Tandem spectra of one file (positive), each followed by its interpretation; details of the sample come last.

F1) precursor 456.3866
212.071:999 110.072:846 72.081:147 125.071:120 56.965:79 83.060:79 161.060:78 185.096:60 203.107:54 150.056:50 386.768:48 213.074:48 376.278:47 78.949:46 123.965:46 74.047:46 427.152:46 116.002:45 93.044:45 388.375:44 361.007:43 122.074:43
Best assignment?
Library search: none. No confident formula. Fragments with one fitting formula: 125.071 C6H9N2O+, 110.072 C5H8N3+, 83.060 C4H7N2+, 72.081 C4H10N+. Energy setting: 60.

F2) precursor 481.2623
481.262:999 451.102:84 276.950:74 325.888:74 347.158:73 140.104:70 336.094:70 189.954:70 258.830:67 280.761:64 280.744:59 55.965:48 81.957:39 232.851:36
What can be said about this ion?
Best ion formula, uncertain: C20H42NaO11+. This ion alone may not settle the call. Energy setting: 60.

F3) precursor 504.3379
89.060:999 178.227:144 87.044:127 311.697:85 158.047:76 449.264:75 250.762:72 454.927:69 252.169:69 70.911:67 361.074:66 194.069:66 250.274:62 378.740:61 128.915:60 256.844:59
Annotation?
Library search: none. No confident formula. Fragments with one fitting formula: 89.060 C4H9O2+, 87.044 C4H7O2+. Energy setting: 60.

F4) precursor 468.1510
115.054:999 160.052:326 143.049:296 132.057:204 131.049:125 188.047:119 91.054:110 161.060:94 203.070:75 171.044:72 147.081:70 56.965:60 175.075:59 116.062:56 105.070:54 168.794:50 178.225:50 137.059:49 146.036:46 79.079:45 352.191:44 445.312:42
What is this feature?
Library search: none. No confident formula. Fragments with one fitting formula: 143.049 C10H7O+, 131.049 C9H7O+, 115.054 C9H7+, 105.070 C8H9+, 91.054 C7H7+. Energy setting: 80.

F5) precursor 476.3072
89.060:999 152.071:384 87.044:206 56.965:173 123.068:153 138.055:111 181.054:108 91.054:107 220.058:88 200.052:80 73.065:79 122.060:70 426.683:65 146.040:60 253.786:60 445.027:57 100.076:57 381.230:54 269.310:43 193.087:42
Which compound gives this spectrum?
Best ion formula, uncertain: C20H46NO11+. Energy setting: 80.
Peak assignments: m/z 193.087 C11H13O3+ | m/z 152.071 C8H10NO2+ | m/z 91.054 C7H7+ | m/z 89.060 C4H9O2+ | m/z 87.044 C4H7O2+ | m/z 73.065 C4H9O+

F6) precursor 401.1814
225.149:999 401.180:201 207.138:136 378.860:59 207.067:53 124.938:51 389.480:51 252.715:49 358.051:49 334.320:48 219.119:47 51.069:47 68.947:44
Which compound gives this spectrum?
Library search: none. Formula candidates: C19H29O9+ 0.09. Precursor loses C6H8O6 to 225.149. Energy setting: 10.

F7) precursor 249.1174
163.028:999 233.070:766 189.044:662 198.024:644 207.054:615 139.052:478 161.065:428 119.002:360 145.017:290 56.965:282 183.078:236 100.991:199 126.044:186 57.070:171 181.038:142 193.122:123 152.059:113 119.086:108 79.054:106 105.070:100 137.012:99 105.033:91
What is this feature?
Reads as calcium adduct ion (CaC10H24NOCl+). Energy setting: 40.

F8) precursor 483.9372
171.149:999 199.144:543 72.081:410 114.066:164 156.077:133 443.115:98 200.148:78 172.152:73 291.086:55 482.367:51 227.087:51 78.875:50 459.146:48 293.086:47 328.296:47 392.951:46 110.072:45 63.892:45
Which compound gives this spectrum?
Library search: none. No confident formula. Fragments with one fitting formula: 171.149 C9H19N2O+, 156.077 C6H10N3O2+, 114.066 C4H8N3O+, 72.081 C4H10N+. Energy setting: 20.

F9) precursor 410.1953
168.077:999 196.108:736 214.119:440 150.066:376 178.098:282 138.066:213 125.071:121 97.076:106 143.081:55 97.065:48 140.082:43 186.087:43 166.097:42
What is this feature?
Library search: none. No confident formula. Fragments with one fitting formula: 168.077 C7H10N3O2+, 143.081 C6H11N2O2+, 138.066 C6H8N3O+, 125.071 C6H9N2O+, 97.076 C5H9N2+. Energy setting: 50.

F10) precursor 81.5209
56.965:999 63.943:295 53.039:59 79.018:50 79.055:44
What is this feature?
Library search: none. No confident formula. Energy setting: 30.

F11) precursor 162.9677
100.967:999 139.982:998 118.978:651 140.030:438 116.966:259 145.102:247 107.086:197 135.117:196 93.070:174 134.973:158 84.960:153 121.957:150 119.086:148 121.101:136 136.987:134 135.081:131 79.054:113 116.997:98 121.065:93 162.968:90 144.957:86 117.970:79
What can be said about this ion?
Likely metal adduct ion. Energy setting: 20.

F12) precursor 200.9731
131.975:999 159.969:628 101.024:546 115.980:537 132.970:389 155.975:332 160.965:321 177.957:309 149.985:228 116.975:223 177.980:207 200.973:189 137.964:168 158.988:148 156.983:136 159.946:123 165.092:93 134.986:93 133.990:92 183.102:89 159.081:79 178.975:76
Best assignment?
Likely inorganic or metal-containing ion. Energy setting: 20.

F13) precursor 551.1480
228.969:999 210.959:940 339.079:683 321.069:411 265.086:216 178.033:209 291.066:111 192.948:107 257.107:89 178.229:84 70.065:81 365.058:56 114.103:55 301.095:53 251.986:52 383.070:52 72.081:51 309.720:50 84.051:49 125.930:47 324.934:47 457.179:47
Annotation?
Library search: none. No confident formula. Fragments with one fitting formula: 114.103 C5H12N3+, 72.081 C4H10N+, 70.065 C4H8N+. Energy setting: 40.

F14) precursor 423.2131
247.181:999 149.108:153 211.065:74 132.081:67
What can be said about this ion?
Best ion formula, uncertain: C21H31N2O7+. Energy setting: 40.
Peak assignments: m/z 247.181 C15H23N2O+ | m/z 149.108 C9H13N2+ | m/z 132.081 C9H10N+

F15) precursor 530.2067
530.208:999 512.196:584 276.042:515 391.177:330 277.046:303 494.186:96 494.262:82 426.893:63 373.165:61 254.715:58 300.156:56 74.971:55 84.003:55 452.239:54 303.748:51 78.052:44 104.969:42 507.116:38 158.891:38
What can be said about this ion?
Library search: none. No confident formula. Precursor loses H2O to 512.196, 2 H2O to 494.186. Energy setting: 10.

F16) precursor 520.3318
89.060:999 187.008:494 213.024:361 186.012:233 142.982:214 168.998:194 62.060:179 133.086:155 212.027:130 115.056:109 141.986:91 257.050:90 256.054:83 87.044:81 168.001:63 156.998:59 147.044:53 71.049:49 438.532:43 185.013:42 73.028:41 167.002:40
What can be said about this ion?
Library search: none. No confident formula. Fragments with one fitting formula: 133.086 C6H13O3+, 89.060 C4H9O2+, 87.044 C4H7O2+, 62.060 C2H8NO+. Energy setting: 50.

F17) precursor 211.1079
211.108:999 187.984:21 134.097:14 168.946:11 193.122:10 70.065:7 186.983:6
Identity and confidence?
Ion formula C10H15N2O3+; adduct and structure open. A better scan would help confirm this. Energy setting: 10.

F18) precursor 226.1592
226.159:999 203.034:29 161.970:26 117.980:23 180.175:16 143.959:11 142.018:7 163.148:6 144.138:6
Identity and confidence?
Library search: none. No confident formula. Energy setting: 20.

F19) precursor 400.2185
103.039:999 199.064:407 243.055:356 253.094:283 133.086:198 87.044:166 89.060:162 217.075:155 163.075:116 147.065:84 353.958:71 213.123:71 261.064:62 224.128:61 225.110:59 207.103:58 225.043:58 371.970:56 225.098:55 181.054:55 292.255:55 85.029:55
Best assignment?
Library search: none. No confident formula. Fragments with one fitting formula: 147.065 C6H11O4+, 133.086 C6H13O3+, 103.039 C4H7O3+, 89.060 C4H9O2+, 87.044 C4H7O2+, 85.029 C4H5O2+. Energy setting: 30.

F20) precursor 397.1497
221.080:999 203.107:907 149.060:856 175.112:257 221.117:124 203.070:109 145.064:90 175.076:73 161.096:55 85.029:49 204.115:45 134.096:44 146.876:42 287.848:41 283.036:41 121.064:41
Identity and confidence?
C19H25O9+; most likely C19H24O9 as [M+H]+. No structure assigned. Energy setting: 30.
Peak assignments: m/z 221.080 C12H13O4+ | m/z 203.107 C13H15O2+ | m/z 203.070 C12H11O3+ | m/z 175.112 C12H15O+ | m/z 175.076 C11H11O2+ | m/z 161.096 C11H13O+ | m/z 149.060 C9H9O2+ | m/z 145.064 C10H9O+ | m/z 121.064 C8H9O+ | m/z 85.029 C4H5O2+

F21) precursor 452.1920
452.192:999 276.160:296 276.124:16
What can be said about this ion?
Best ion formula, uncertain: C22H30NO9+. Energy setting: 20.
Peak assignments: m/z 452.192 C22H30NO9+ precursor | m/z 276.160 C16H22NO3+ | m/z 276.124 C15H18NO4+

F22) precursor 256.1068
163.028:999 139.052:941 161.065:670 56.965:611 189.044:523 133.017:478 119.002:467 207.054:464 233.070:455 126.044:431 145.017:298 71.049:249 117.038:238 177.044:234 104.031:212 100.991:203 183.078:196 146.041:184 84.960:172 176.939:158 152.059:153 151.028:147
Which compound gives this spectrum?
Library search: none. No confident formula. Fragments with one fitting formula: 71.049 C4H7O+. Energy setting: 50.

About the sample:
Species named by the depositors: Homo sapiens
Study: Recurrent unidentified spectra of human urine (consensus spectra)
